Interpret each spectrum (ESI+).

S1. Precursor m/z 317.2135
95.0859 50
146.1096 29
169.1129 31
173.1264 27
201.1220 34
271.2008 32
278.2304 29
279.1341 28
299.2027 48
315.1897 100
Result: Tentative composition C20H29O3+. Observed at 5.9 min.

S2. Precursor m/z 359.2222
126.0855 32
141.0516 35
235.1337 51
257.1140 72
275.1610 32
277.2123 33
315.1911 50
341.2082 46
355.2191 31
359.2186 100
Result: Tentative composition C20H32NaO4+. A better scan would help confirm this. Observed at 6.5 min.

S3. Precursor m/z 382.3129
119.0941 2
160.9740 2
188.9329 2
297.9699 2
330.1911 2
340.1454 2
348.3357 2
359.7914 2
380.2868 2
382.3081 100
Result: Tentative composition C24H41NNaO+. Another ion of the same compound would help confirm this. Observed at 9.6 min.

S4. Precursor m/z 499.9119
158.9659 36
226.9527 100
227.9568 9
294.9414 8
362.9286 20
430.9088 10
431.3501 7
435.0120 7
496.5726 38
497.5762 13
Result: Reads as inorganic or metal-containing ion. Observed at 11.5 min.

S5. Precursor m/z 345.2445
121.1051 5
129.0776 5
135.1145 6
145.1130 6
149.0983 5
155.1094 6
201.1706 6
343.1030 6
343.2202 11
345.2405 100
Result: Tentative composition C22H33O3+. A better scan would help confirm this. Observed at 7.2 min.

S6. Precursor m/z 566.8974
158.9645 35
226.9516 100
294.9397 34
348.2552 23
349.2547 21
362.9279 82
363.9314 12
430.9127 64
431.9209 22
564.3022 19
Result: Reads as inorganic or metal-containing ion. Observed at 11.2 min.

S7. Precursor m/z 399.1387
278.0851 32
279.0907 31 C20H11N2+
280.1008 36
281.1024 31
295.1237 32 C21H15N2+
308.0952 37
323.1198 36 C22H15N2O+
339.1109 52 C22H15N2O2+
340.1199 47
367.1086 100 C23H15N2O3+
Result: Tentative composition C24H19N2O4+. Observed at 4.5 min.

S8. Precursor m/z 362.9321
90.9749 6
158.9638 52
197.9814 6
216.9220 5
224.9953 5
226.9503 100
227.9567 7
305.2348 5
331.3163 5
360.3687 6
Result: Reads as inorganic or metal-containing ion. Observed at 11.3 min.

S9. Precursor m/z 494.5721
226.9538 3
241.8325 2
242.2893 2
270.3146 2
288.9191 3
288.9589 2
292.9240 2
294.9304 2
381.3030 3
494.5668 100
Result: Tentative composition C34H72N+. A better scan would help confirm this. Observed at 9.4 min.

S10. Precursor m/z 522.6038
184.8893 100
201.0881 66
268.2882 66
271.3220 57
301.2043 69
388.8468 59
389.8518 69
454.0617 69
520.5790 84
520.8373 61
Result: Tentative composition C36H76N+. A better scan would help confirm this. Observed at 10.0 min.

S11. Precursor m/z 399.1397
279.0904 10 C20H11N2+
280.0989 16
307.0854 12 C21H11N2O+
308.0930 19 C18H14NO4+
323.1167 15 C22H15N2O+
339.1110 18 C22H15N2O2+
340.1195 26
355.1436 12 C23H19N2O2+
367.1075 100 C23H15N2O3+
368.1102 16
Result: Tentative composition C24H19N2O4+. Observed at 4.7 min.

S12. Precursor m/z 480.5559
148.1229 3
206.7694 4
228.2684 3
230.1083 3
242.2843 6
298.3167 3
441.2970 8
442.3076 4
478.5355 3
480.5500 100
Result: Tentative composition C33H70N+. A better scan would help confirm this. Observed at 11.1 min.

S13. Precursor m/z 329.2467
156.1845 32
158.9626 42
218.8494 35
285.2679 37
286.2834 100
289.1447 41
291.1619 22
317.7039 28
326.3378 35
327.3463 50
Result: Tentative composition C20H34NaO2+. Another ion of the same compound would help confirm this. Some main peaks are unassigned, so the spectrum may be mixed. Observed at 9.8 min.

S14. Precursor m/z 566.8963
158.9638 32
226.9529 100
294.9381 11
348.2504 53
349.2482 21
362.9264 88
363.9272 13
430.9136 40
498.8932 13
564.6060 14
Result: Reads as inorganic or metal-containing ion. A better scan would help confirm this. Observed at 11.4 min.

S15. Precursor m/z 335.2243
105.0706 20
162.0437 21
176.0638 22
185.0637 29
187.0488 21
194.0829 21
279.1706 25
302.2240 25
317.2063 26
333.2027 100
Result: Tentative composition C20H31O4+. A better scan would help confirm this. Observed at 4.0 min.

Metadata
Organism or sample type: Cyanobacteria
Mass spectrometer: maXis
Preparation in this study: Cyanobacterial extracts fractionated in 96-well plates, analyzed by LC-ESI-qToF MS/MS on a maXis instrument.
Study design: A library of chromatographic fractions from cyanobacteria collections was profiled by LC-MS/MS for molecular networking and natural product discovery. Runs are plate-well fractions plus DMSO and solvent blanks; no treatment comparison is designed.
Run details: method: LC-ESI-qToF MS/MS, maXis
Project: Cyanobacteria
